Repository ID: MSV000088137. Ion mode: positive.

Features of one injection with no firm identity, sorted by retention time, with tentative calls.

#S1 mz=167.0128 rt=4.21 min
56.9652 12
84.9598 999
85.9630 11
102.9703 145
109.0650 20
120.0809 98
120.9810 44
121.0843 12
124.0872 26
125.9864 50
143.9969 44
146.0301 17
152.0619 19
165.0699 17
Likely calcium adduct ion: CaC5H7N2O2+.

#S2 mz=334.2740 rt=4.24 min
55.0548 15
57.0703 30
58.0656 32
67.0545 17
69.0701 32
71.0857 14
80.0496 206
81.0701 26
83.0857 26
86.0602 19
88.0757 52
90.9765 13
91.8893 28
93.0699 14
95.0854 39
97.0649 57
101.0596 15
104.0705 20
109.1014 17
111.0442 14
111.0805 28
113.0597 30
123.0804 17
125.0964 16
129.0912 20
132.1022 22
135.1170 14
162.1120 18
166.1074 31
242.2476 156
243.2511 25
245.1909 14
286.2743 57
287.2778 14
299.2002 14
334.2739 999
C21H36NO2+; most likely C21H36NO2 as [M]+. No structure assigned.
Annotated peaks: 55.0548 C4H7+; 57.0703 C4H9+; 58.0656 C3H8N+; 67.0545 C5H7+; 69.0701 C5H9+; 71.0857 C5H11+; 80.0496 C5H6N+; 81.0701 C6H9+; 83.0857 C6H11+; 86.0602 C4H8NO+; 88.0757 C4H10NO+; 93.0699 C7H9+; 95.0854 C7H11+; 97.0649 C6H9O+; 101.0596 C5H9O2+; 104.0705 C4H10NO2+; 109.1014 C8H13+; 111.0442 C6H7O2+; 111.0805 C7H11O+; 113.0597 C6H9O2+; 123.0804 C8H11O+; 125.0964 C8H13O+; 129.0912 C7H13O2+; 132.1022 C6H14NO2+; 135.1170 C10H15+; 242.2476 C15H32NO+; 245.1909 C17H25O+; 334.2739 precursor
Ranked candidates for C21H36NO2 [M]+: 16-pyridin-1-ium-1-ylhexadecanoic acid, O=C(O)CCCCCCCCCCCCCCC[n+]1ccccc1 (0.44); something else (0.56)

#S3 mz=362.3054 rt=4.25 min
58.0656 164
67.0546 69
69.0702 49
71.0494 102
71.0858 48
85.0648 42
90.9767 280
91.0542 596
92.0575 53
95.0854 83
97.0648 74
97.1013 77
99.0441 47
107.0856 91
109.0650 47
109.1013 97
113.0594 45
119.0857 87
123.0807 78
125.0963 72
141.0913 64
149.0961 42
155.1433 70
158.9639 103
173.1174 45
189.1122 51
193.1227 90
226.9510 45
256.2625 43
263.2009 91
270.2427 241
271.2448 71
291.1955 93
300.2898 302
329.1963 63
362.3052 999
Likely C[N+](C)(CCCCCCCCCCCCCC(=O)O)Cc1ccccc1 or a close isomer (C23H40NO2, [M]+).
Annotated peaks: 58.0656 C3H8N+; 67.0546 C5H7+; 69.0702 C5H9+; 71.0494 C4H7O+; 71.0858 C5H11+; 85.0648 C5H9O+; 91.0542 C7H7+; 95.0854 C7H11+; 97.0648 C6H9O+; 97.1013 C7H13+; 99.0441 C5H7O2+; 107.0856 C8H11+; 109.0650 C7H9O+; 109.1013 C8H13+; 113.0594 C6H9O2+; 119.0857 C9H11+; 123.0807 C8H11O+; 125.0963 C8H13O+; 141.0913 C8H13O2+; 149.0961 C10H13O+; 155.1433 C10H19O+; 193.1227 C12H17O2+; 263.2009 C17H27O2+; 270.2427 C16H32NO2+; 362.3052 precursor
Ranked candidates for C23H40NO2 [M]+: C[N+](C)(CCCCCCCCCCCCCC(=O)O)Cc1ccccc1 (0.80); something else (0.20)

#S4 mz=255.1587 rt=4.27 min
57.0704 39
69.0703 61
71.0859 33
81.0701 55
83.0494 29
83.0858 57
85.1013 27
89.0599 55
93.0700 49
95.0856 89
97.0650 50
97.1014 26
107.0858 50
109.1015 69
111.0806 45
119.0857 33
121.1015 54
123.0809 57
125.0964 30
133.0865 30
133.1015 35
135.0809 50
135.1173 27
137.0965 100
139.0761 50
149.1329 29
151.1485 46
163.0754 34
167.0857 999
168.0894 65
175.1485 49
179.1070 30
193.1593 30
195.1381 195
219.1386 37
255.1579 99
C14H23O4+; most likely C14H22O4 as [M+H]+. No structure assigned.
Annotated peaks: 69.0703 C5H9+; 81.0701 C6H9+; 83.0858 C6H11+; 93.0700 C7H9+; 95.0856 C7H11+; 97.0650 C6H9O+; 107.0858 C8H11+; 109.1015 C8H13+; 111.0806 C7H11O+; 121.1015 C9H13+; 123.0809 C8H11O+; 135.0809 C9H11O+; 137.0965 C9H13O+; 139.0761 C8H11O2+; 151.1485 C11H19+; 167.0857 C13H11+; 175.1485 C13H19+; 195.1381 C12H19O2+; 255.1579 precursor

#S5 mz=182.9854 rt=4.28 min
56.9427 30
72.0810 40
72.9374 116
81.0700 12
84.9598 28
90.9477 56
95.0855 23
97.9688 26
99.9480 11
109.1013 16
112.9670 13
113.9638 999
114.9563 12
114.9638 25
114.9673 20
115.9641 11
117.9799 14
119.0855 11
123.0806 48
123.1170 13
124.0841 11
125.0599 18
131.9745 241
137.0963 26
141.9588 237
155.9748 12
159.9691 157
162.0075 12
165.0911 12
Reads as inorganic or metal-containing ion.

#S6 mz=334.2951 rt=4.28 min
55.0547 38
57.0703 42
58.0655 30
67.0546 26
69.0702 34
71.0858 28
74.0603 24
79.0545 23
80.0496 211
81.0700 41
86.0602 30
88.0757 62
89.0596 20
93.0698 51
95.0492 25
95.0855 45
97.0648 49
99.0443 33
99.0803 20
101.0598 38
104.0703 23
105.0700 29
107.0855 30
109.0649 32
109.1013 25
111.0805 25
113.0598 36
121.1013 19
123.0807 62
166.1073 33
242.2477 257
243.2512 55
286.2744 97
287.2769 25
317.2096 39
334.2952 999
Tentative composition C18H40NO4+.
Annotated peaks: 55.0547 C4H7+; 57.0703 C4H9+; 58.0655 C3H8N+; 67.0546 C5H7+; 69.0702 C5H9+; 71.0858 C5H11+; 74.0603 C3H8NO+; 79.0545 C6H7+; 80.0496 C5H6N+; 81.0700 C6H9+; 86.0602 C4H8NO+; 88.0757 C4H10NO+; 93.0698 C7H9+; 95.0492 C6H7O+; 95.0855 C7H11+; 97.0648 C6H9O+; 99.0443 C5H7O2+; 99.0803 C6H11O+; 101.0598 C5H9O2+; 104.0703 C4H10NO2+; 105.0700 C8H9+; 107.0855 C8H11+; 109.0649 C7H9O+; 109.1013 C8H13+; 111.0805 C7H11O+; 113.0598 C6H9O2+; 121.1013 C9H13+; 123.0807 C8H11O+; 166.1073 C6H16NO4+; 242.2477 C15H32NO+; 286.2744 C17H36NO2+; 334.2952 precursor

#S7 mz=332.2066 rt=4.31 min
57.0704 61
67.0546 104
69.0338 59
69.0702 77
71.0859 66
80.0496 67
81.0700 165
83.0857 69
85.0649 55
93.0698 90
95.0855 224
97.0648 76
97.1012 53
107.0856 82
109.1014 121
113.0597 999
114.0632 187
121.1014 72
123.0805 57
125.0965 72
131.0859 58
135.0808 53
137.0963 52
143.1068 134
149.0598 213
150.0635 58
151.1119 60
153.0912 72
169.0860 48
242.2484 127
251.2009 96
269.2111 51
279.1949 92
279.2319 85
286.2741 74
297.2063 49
C16H30NO6+; most likely C16H26O6 as [M+NH4]+. No structure assigned. A better scan would help confirm this.
Annotated peaks: 57.0704 C4H9+; 67.0546 C5H7+; 69.0338 C4H5O+; 69.0702 C5H9+; 71.0859 C5H11+; 81.0700 C6H9+; 83.0857 C6H11+; 85.0649 C5H9O+; 93.0698 C7H9+; 95.0855 C7H11+; 97.0648 C6H9O+; 97.1012 C7H13+; 107.0856 C8H11+; 109.1014 C8H13+; 113.0597 C6H9O2+; 121.1014 C9H13+; 123.0805 C8H11O+; 125.0965 C8H13O+; 131.0859 C10H11+; 135.0808 C9H11O+; 137.0963 C9H13O+; 143.1068 C8H15O2+; 149.0598 C9H9O2+; 151.1119 C10H15O+; 153.0912 C9H13O2+; 169.0860 C9H13O3+

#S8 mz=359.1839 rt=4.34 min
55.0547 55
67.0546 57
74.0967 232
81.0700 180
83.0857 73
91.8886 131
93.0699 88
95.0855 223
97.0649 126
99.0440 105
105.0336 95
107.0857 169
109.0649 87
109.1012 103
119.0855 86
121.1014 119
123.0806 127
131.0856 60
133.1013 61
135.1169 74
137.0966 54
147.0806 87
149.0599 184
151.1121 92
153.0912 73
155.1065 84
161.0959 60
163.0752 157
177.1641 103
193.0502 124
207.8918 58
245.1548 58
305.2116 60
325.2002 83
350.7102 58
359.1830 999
Tentative composition C19H28NaO5+. A better scan would help confirm this.
Annotated peaks: 55.0547 C4H7+; 67.0546 C5H7+; 81.0700 C6H9+; 83.0857 C6H11+; 93.0699 C7H9+; 95.0855 C7H11+; 97.0649 C6H9O+; 99.0440 C5H7O2+; 105.0336 C7H5O+; 107.0857 C8H11+; 109.0649 C7H9O+; 109.1012 C8H13+; 119.0855 C9H11+; 121.1014 C9H13+; 123.0806 C8H11O+; 131.0856 C10H11+; 133.1013 C10H13+; 135.1169 C10H15+; 137.0966 C9H13O+; 147.0806 C10H11O+; 149.0599 C9H9O2+; 151.1121 C10H15O+; 153.0912 C9H13O2+; 155.1065 C9H15O2+; 161.0959 C11H13O+; 163.0752 C10H11O2+; 177.1641 C13H21+; 193.0502 C10H9O4+; 359.1830 precursor

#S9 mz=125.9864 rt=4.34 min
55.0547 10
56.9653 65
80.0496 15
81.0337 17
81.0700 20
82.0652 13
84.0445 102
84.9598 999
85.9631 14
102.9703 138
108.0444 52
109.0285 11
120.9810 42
Likely calcium adduct ion: CaC3H4NO2+.

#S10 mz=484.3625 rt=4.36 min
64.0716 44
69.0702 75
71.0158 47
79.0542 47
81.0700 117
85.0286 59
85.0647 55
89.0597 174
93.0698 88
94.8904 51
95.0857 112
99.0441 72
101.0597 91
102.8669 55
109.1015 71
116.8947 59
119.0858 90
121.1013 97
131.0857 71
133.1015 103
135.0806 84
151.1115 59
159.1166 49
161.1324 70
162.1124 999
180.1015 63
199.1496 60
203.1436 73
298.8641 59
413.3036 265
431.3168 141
Tentative composition C27H50NO6+.
Annotated peaks: 69.0702 C5H9+; 79.0542 C6H7+; 81.0700 C6H9+; 85.0286 C4H5O2+; 85.0647 C5H9O+; 93.0698 C7H9+; 95.0857 C7H11+; 99.0441 C5H7O2+; 101.0597 C5H9O2+; 109.1015 C8H13+; 119.0858 C9H11+; 121.1013 C9H13+; 131.0857 C10H11+; 133.1015 C10H13+; 135.0806 C9H11O+; 151.1115 C10H15O+; 159.1166 C12H15+; 161.1324 C12H17+; 162.1124 C7H16NO3+; 180.1015 C10H14NO2+; 203.1436 C14H19O+; 431.3168 C27H43O4+

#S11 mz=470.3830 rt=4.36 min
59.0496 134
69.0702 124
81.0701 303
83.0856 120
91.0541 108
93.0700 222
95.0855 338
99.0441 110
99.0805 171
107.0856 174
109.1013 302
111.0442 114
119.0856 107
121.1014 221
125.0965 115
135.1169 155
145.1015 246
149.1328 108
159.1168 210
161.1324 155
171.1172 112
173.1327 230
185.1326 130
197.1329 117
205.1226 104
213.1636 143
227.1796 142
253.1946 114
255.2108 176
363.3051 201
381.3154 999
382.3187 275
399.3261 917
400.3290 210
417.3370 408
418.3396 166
[M+NH4]+ of C27H48O5; a weak lead is 5beta-Bufol, CC(CCCC(C)(O)CO)C1CCC2C3C(O)CC4CC(O)CCC4(C)C3CC(O)C12C or something close to it. A better scan would help confirm this.
Annotated peaks: 59.0496 C3H7O+; 69.0702 C5H9+; 81.0701 C6H9+; 83.0856 C6H11+; 91.0541 C7H7+; 93.0700 C7H9+; 95.0855 C7H11+; 99.0441 C5H7O2+; 99.0805 C6H11O+; 107.0856 C8H11+; 109.1013 C8H13+; 111.0442 C6H7O2+; 119.0856 C9H11+; 121.1014 C9H13+; 125.0965 C8H13O+; 135.1169 C10H15+; 145.1015 C11H13+; 149.1328 C11H17+; 159.1168 C12H15+; 161.1324 C12H17+; 171.1172 C13H15+; 173.1327 C13H17+; 185.1326 C14H17+; 197.1329 C15H17+; 205.1226 C13H17O2+; 213.1636 C16H21+; 227.1796 C17H23+; 253.1946 C19H25+; 255.2108 C19H27+; 381.3154 C27H41O+; 399.3261 C27H43O2+; 417.3370 C27H45O3+
Ranked candidates for C27H48O5 [M+NH4]+: 5beta-Bufol, CC(CCCC(C)(O)CO)C1CCC2C3C(O)CC4CC(O)CCC4(C)C3CC(O)C12C (0.10); Latimerol, CC(CCCC(CO)CO)C1CCC2C3C(O)CC4CC(O)CCC4(C)C3CC(O)C12C (0.10); CC(CCCC(CO)CO)C1CCC2C3C(O)CC4CC(O)CCC4(C)C3C(O)CC12C (0.03); something else (0.77)

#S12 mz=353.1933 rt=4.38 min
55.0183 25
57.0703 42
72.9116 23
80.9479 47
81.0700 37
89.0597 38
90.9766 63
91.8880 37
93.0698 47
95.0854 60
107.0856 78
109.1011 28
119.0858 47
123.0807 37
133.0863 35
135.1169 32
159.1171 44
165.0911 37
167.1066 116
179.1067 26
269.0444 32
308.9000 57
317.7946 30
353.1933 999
C17H30NaO6+; most likely C17H30O6 as [M+Na]+. No structure assigned. Another ion of the same compound would help confirm this.
Annotated peaks: 55.0183 C3H3O+; 57.0703 C4H9+; 81.0700 C6H9+; 89.0597 C4H9O2+; 93.0698 C7H9+; 95.0854 C7H11+; 107.0856 C8H11+; 109.1011 C8H13+; 119.0858 C9H11+; 123.0807 C8H11O+; 133.0863 C6H13O3+; 135.1169 C10H15+; 159.1171 C12H15+; 165.0911 C10H13O2+; 167.1066 C10H15O2+; 179.1067 C11H15O2+; 353.1933 precursor

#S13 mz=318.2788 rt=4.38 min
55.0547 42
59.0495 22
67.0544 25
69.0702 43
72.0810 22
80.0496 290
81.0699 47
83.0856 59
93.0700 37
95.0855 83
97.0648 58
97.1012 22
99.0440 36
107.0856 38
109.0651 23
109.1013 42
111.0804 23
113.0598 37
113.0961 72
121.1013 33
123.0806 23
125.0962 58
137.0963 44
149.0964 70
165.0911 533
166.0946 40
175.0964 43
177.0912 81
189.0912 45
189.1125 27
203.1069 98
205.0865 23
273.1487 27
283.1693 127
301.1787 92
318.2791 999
Tentative composition C21H36NO+.

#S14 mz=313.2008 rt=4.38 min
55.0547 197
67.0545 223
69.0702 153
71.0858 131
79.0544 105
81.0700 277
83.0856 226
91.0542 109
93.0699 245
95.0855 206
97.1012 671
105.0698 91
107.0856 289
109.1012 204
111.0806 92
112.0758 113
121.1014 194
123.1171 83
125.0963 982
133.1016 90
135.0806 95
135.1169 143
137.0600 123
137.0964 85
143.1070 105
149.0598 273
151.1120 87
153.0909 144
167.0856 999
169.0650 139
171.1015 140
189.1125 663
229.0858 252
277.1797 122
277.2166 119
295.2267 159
Tentative composition C17H29O5+.
Annotated peaks: 55.0547 C4H7+; 67.0545 C5H7+; 69.0702 C5H9+; 71.0858 C5H11+; 79.0544 C6H7+; 81.0700 C6H9+; 83.0856 C6H11+; 91.0542 C7H7+; 93.0699 C7H9+; 95.0855 C7H11+; 97.1012 C7H13+; 105.0698 C8H9+; 107.0856 C8H11+; 109.1012 C8H13+; 111.0806 C7H11O+; 121.1014 C9H13+; 123.1171 C9H15+; 125.0963 C8H13O+; 133.1016 C10H13+; 135.0806 C9H11O+; 135.1169 C10H15+; 137.0600 C8H9O2+; 137.0964 C9H13O+; 143.1070 C8H15O2+; 149.0598 C9H9O2+; 151.1120 C10H15O+; 153.0909 C9H13O2+; 167.0856 C13H11+; 169.0650 C12H9O+; 171.1015 C9H15O3+; 189.1125 C9H17O4+; 277.1797 C17H25O3+

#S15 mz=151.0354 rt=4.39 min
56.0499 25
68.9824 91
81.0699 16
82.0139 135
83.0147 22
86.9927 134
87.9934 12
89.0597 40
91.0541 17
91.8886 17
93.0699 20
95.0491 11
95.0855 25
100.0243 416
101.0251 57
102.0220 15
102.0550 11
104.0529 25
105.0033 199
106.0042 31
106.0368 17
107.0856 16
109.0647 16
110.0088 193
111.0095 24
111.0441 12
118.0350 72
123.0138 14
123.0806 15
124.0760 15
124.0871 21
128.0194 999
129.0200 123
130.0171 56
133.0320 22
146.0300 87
Likely magnesium adduct ion: MgC5H7N2O2+.

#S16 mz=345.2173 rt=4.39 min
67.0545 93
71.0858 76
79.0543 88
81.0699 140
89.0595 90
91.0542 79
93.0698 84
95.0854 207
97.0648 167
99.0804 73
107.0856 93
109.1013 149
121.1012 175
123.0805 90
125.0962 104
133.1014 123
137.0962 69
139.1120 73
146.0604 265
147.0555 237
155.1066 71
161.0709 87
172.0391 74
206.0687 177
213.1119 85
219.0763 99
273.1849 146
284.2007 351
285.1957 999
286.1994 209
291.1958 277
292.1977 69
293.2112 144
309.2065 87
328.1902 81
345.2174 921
C20H29N2O3+; most likely C20H28N2O3 as [M+H]+. No structure assigned. A better scan would help confirm this.
Annotated peaks: 67.0545 C5H7+; 71.0858 C5H11+; 79.0543 C6H7+; 81.0699 C6H9+; 91.0542 C7H7+; 93.0698 C7H9+; 95.0854 C7H11+; 97.0648 C6H9O+; 99.0804 C6H11O+; 107.0856 C8H11+; 109.1013 C8H13+; 121.1012 C9H13+; 123.0805 C8H11O+; 125.0962 C8H13O+; 133.1014 C10H13+; 137.0962 C9H13O+; 139.1120 C9H15O+; 146.0604 C9H8NO+; 147.0555 C8H7N2O+; 155.1066 C9H15O2+; 161.0709 C9H9N2O+; 172.0391 C10H6NO2+; 206.0687 C10H10N2O3+•; 219.0763 C11H11N2O3+; 273.1849 C18H25O2+; 284.2007 C19H26NO+; 285.1957 C18H25N2O+; 291.1958 C18H27O3+; 328.1902 C20H26NO3+; 345.2174 precursor
